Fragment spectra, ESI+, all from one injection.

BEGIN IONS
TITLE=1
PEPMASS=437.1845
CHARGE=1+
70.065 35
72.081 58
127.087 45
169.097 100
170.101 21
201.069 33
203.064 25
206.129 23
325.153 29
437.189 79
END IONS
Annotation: Tentative formulas, best first: C20H29N4O5S+ (87% of fragment height). Low-mass fragments fit 72.081 C4H10N+, 70.065 C4H8N+. Often a marker: 70.065 (proline immonium); isomers are possible. Elutes at 27 s.

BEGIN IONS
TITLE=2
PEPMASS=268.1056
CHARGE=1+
84.081 25 C5H10N+
106.050 5 C3H8NO3+
110.071 6 C5H8N3+
118.050 5 C4H8NO3+
122.071 23 C6H8N3+
130.086 19 C6H12NO2+
134.027 6
136.062 100 C5H6N5+
146.044 6
268.103 10 precursor
END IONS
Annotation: Tentative composition C10H14N5O4+. This scan alone may not settle the call. Confidence 0.56. Elutes at 20 s.
Chance of each structure for C10H13N5O4 [M+H]+: 0.11 2'-Deoxyguanosine, N=c1nc(O)c2ncn(C3CC(O)C(CO)O3)c2[nH]1; 0.04 Nc1nc(=O)c2ncn(C3OC(CO)CC3O)c2[nH]1; 0.03 O=c1[nH]c(NC2CC(O)C(CO)O2)nc2nc[nH]c12; 0.82 something else

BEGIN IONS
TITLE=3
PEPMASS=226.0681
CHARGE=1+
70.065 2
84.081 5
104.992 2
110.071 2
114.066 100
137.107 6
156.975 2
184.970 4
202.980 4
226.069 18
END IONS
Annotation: Composition C8H13NNaO5+; not identified further. This ion alone may not settle the call. Elutes at 18 s.

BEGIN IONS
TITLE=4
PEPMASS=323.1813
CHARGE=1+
58.066 8 C3H8N+
60.056 100
70.065 4
84.081 8 C5H10N+
86.097 4 C5H12N+
127.087 40 C6H11N2O+
219.076 5 C11H11N2O3+
238.155 5 C12H20N3O2+
264.134 21 C13H18N3O3+
305.112 7
END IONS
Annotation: Tentative composition C14H23N6O3+. Confidence 0.58. Elutes at 24 s.

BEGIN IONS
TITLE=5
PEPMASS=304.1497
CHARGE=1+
84.081 7 C5H10N+
98.060 6 C5H8NO+
114.055 29 C5H8NO2+ (piece *CN1CCC1C(=O)O)
141.102 10 C7H13N2O+
185.092 100 C8H13N2O3+
186.076 10 C8H12NO4+ (piece *C(CCN1CCC1C(=O)O)C(=O)O)
186.095 9
227.103 8 C10H15N2O4+
286.139 37 C12H20N3O5+
304.152 8 precursor
END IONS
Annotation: [M+H]+ of C12H21N3O6, probably Nicotianamine, NC(CCNC(CCN1CCC1C(=O)O)C(=O)O)C(=O)O. Likely class: Carboxylic acids and derivatives. Confidence 0.74. Elutes at 19 s.
Chance of each structure for C12H21N3O6 [M+H]+: 0.74 Nicotianamine, NC(CCNC(CCN1CCC1C(=O)O)C(=O)O)C(=O)O; 0.26 something else

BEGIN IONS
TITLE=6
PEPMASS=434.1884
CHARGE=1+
70.065 10 C4H8N+
72.081 21 C4H10N+
84.081 12 C5H10N+
127.087 15 C6H11N2O+
169.097 39 C8H13N2O2+
201.069 24
306.130 6 C12H24N3O2S2+
323.157 12 C12H27N4O2S2+
416.182 7
434.189 100 precursor
END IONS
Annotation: Ion C17H32N5O4S2+, likely [M+H]+ of C17H31N5O4S2; structure open. Likely class: Carboxylic acids and derivatives. Confidence 0.85. Elutes at 18 s.

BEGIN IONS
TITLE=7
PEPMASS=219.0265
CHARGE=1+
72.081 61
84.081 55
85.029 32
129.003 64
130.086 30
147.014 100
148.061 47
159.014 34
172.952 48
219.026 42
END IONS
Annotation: Low-mass fragments fit 85.029 C4H5O2+. Elutes at 16 s.

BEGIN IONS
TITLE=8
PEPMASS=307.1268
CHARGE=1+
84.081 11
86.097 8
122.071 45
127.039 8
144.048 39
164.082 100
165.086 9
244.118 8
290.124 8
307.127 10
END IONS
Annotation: Low-mass fragments fit 86.097 C5H12N+, 84.081 C5H10N+. Elutes at 28 s.

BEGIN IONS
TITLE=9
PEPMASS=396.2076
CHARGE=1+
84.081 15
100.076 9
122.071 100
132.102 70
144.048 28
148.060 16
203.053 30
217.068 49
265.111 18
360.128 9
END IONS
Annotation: Low-mass fragments fit 84.081 C5H10N+. Elutes at 19 s.

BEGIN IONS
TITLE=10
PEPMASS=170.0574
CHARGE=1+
82.990 13 H4O3P+
100.076 5
110.984 19 CH4O4P+
125.071 3
128.019 3
134.060 3
152.022 2
152.071 14
153.075 1
170.058 100 precursor
END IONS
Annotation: Tentative composition C4H13NO4P+. This spectrum alone may not be enough to confirm it. Confidence 0.81. Elutes at 17 s.

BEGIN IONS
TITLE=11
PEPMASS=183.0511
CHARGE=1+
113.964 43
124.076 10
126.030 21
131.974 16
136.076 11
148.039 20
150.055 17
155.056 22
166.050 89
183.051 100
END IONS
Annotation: Tentative composition C6H7N4O3+. Elutes at 28 s.

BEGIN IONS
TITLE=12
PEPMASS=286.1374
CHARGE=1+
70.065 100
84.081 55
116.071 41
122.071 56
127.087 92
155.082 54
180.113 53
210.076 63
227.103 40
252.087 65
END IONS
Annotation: Low-mass fragments fit 116.071 C5H10NO2+, 84.081 C5H10N+, 70.065 C4H8N+. Often a marker: 84.081 (lysine or pipecolate immonium), 70.065 (proline immonium); isomers are possible. Elutes at 23 s.

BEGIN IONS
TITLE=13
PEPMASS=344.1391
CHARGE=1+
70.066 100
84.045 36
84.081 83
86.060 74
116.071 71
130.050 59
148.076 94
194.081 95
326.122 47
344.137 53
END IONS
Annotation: Low-mass fragments fit 130.050 C5H8NO3+, 116.071 C5H10NO2+, 86.060 C4H8NO+, 84.081 C5H10N+, 84.045 C4H6NO+, 70.066 C4H8N+. Often a marker: 84.081 (lysine or pipecolate immonium), 84.045 (glutamate or glutamine fragment), 70.066 (proline immonium); isomers are possible. Elutes at 23 s.

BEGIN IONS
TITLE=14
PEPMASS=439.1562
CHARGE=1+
84.045 15 C4H6NO+
84.081 14 C5H10N+
88.039 36 C3H6NO2+
110.071 14
130.050 27 C5H8NO3+
148.060 100 C5H10NO4+
238.071 13 C11H12NO5+
274.092 17 C11H16NO7+
403.134 13 C16H23N2O10+
421.145 14 C16H25N2O11+
END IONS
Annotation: Tentative composition C16H27N2O12+. Confidence 0.50. Elutes at 21 s.

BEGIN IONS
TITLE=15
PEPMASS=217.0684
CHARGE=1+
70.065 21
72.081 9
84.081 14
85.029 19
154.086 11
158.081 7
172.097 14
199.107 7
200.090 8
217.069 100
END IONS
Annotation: Low-mass fragments fit 70.065 C4H8N+. Often a marker: 70.065 (proline immonium); isomers are possible. Elutes at 18 s.

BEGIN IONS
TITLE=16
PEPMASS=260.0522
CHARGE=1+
70.065 15 C4H8N+
72.081 13 C4H10N+
84.081 42 C5H10N+
114.066 31
122.925 33
130.086 13 C6H12NO2+
130.098 36
132.102 100
213.123 13
260.052 19 precursor
END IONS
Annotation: Tentative composition C6H15NO8P+. This scan alone may not settle the call. Confidence 0.75. Elutes at 17 s.
Chance of each structure for C6H14NO8P [M+H]+: 0.06 Glucosamine-1P, NC1C(OP(=O)(O)O)OC(CO)C(O)C1O; 0.04 NC1OC(COP(=O)(O)O)C(O)C(O)C1O; 0.90 something else

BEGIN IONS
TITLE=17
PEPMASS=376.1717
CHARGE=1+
72.081 28 C4H10N+
84.081 25 C5H10N+
98.060 36 C5H8NO+
110.060 28 C6H8NO+
180.066 28 C9H10NO3+
181.049 27 C9H9O4+
240.086 24 C11H14NO5+
318.118 100 C13H20NO8+
359.145 33 C15H23N2O8+
376.172 99 precursor
END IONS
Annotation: Ion C15H26N3O8+, likely [M+NH4]+ of C15H22N2O8; structure open. Confidence 0.81. Elutes at 24 s.

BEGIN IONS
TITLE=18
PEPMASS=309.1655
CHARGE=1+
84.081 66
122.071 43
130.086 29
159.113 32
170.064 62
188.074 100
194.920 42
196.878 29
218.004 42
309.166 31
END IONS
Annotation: Composition C12H25N2O7+; not identified further. This scan alone may not settle the call. Elutes at 16 s.

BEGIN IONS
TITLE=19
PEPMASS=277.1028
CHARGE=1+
60.045 23 C2H6NO+
84.045 82 C4H6NO+
84.081 100 C5H10N+
102.055 51 C4H8NO2+
130.050 93 C5H8NO3+
130.086 42 C6H12NO2+
148.061 81 C5H10NO4+
223.144 36
232.118 37
277.103 35 precursor
END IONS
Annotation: Tentatively .gamma.-Glutamyl-L-glutamic Acid, NC(CCC(=O)NC(CCC(=O)O)C(=O)O)C(=O)O (C10H16N2O7, [M+H]+). Likely class: Carboxylic acids and derivatives. Confidence 0.51. Elutes at 21 s.
Chance of each structure for C10H16N2O7 [M+H]+: 0.51 .gamma.-Glutamyl-L-glutamic Acid, NC(CCC(=O)NC(CCC(=O)O)C(=O)O)C(=O)O; 0.09 Glu-glu, NC(CCC(=O)O)C(=O)NC(CCC(=O)O)C(=O)O; 0.40 something else

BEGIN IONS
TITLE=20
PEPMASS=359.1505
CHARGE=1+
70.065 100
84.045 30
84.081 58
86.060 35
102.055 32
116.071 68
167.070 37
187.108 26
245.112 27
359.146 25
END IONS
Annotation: Low-mass fragments fit 116.071 C5H10NO2+, 102.055 C4H8NO2+, 86.060 C4H8NO+, 84.081 C5H10N+, 84.045 C4H6NO+, 70.065 C4H8N+. Often a marker: 84.081 (lysine or pipecolate immonium), 84.045 (glutamate or glutamine fragment), 70.065 (proline immonium); isomers are possible. Elutes at 23 s.

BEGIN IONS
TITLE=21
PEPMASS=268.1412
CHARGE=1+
84.081 30 C5H10N+
122.071 100 C6H8N3+
123.075 16
130.086 19 C6H12NO2+
136.062 97 C5H6N5+
137.072 10
146.044 20
154.084 72 C6H10N4O+•
251.100 12
268.140 9 precursor
END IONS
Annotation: Tentative composition C11H18N5O3+. This scan alone may not settle the call. Confidence 0.76. Elutes at 18 s.

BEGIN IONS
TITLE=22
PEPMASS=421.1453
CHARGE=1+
74.060 35 C3H8NO+
84.045 38 C4H6NO+
84.081 38 C5H10N+
102.055 32 C4H8NO2+
126.055 31 C6H8NO2+
130.050 31 C5H8NO3+
148.061 51 C5H10NO4+
385.124 39 C16H21N2O9+
403.134 100 C16H23N2O10+
421.143 100 precursor
END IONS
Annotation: Tentative composition C16H25N2O11+. Confidence 0.70. Elutes at 21 s.

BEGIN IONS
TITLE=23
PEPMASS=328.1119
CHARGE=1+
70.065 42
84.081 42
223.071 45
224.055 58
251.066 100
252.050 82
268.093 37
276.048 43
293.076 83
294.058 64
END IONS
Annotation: Reads as metal adduct ion. Confidence 0.56. Elutes at 23 s.

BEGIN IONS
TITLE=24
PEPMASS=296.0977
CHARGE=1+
84.081 45 C5H10N+
97.028 12 C5H5O2+
130.086 18 C6H12NO2+
136.076 13 C8H10NO+
137.046 12
146.045 15 C5H8NO4+
152.057 100
250.165 14
278.087 24 C10H16NO8+
296.098 77 precursor
END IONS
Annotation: Ion C10H18NO9+, likely [M+H]+ of C10H17NO9; structure open. This scan alone may not settle the call. Confidence 0.93. Elutes at 22 s.
Chance of each structure for C10H17NO9 [M+H]+: 0.10 O=C(O)CC(NCC1(O)OC(CO)C(O)C1O)C(=O)O; 0.05 O=C(O)CC(NCC(=O)C(O)C(O)C(O)CO)C(=O)O; 0.85 something else

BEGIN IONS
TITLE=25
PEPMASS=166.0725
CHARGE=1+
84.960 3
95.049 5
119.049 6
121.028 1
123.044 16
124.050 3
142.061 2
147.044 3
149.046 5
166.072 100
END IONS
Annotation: Tentative composition C6H8N5O+. Elutes at 22 s.

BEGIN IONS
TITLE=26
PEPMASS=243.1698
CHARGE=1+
70.065 7 C4H8N+
84.081 12 C5H10N+
100.076 19 C5H10NO+
106.951 27
114.091 21 C6H12NO+
153.102 21 C8H13N2O+
176.009 9
184.097 7 C9H14NO3+
203.053 11
243.170 100 precursor
END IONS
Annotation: Composition C12H23N2O3+; not identified further. Confidence 0.91. Elutes at 16 s.

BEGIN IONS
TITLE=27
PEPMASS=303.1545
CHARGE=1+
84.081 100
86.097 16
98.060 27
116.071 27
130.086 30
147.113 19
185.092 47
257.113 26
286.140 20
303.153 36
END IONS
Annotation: Tentative formulas, best first: C13H23N2O6+ (95% of fragment height). Losses from the precursor: C2H6O to 257.113. Low-mass fragments fit 147.113 C6H15N2O2+, 116.071 C5H10NO2+, 86.097 C5H12N+, 84.081 C5H10N+. Often a marker: 86.097 (leucine or isoleucine immonium), 84.081 (lysine or pipecolate immonium); isomers are possible. Elutes at 22 s.

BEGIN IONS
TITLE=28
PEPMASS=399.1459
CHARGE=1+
84.081 22 C5H10N+
97.028 65 C5H5O2+
102.055 46 C4H8NO2+
110.071 36 C5H8N3+
136.062 84 C5H6N5+
148.060 20 C5H10NO4+
156.077 16 C6H10N3O2+
243.170 94 C12H23N2O3+
250.093 100 C10H12N5O3+
302.243 25
END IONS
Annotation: Tentative composition C15H23N6O5S+. Confidence 0.88. Elutes at 20 s.

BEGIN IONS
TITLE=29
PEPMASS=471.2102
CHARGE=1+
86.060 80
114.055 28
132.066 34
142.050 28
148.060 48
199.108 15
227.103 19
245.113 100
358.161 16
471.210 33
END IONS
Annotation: Low-mass fragments fit 142.050 C6H8NO3+, 132.066 C5H10NO3+, 114.055 C5H8NO2+, 86.060 C4H8NO+. Elutes at 20 s.

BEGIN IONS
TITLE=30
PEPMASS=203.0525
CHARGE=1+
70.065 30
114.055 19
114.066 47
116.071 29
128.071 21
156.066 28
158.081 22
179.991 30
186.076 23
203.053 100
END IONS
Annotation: No confident match or formula. Elutes at 19 s.

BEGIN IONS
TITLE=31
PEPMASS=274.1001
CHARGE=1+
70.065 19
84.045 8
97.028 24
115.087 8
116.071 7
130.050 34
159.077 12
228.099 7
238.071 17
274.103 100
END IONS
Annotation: Low-mass fragments fit 159.077 C6H11N2O3+, 130.050 C5H8NO3+, 116.071 C5H10NO2+, 115.087 C5H11N2O+, 84.045 C4H6NO+, 70.065 C4H8N+. Often a marker: 84.045 (glutamate or glutamine fragment), 70.065 (proline immonium); isomers are possible. Elutes at 24 s.

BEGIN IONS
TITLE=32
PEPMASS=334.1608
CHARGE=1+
110.060 28 C6H8NO+
114.066 22 C4H8N3O+
128.071 30 C6H10NO2+
134.060 19 C8H8NO+
152.071 20 C8H10NO2+
180.066 34 C9H10NO3+
198.076 25 C9H12NO4+
299.123 32 C13H19N2O6+
317.134 58 C13H21N2O7+
334.161 100 precursor
END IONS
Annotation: Ion C13H24N3O7+, likely [M+H]+ of C13H23N3O7; structure open. This scan alone may not settle the call. Confidence 0.71. Elutes at 19 s.

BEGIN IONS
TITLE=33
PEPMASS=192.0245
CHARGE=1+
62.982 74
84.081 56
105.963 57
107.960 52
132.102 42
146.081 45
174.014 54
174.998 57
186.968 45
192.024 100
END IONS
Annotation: Losses from the precursor: NH3 to 174.998, H2O to 174.014, C5H7NO3 to 62.982. Elutes at 17 s.

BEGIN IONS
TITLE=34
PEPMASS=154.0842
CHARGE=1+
67.016 29 C2H4NaO+
95.010 5 C3H4NaO2+
95.060 6
102.022 3
107.001 2
112.087 2
130.017 6
133.059 2
136.048 18
154.084 100 precursor
END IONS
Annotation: Tentative composition C6H13NNaO2+. This spectrum alone may not be enough to confirm it. Confidence 0.77. Elutes at 16 s.
Chance of each structure for C6H13NO2 [M+Na]+: 0.15 Leucine, CC(C)CC(N)C(=O)O; 0.06 Alanine betaine, CC(C(=O)[O-])[N+](C)(C)C; 0.79 something else

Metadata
Organism or sample type: Mus musculus
Instrument: Q Exactive
Study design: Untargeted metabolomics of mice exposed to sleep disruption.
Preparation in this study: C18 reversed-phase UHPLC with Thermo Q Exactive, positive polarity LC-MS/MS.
Strain: C57BL/6N
Method: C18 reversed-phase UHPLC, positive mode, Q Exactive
Treatment: sleep disruption (group not specified)
Dataset: ONR MouseStudy
Keywords: Sleep disruption
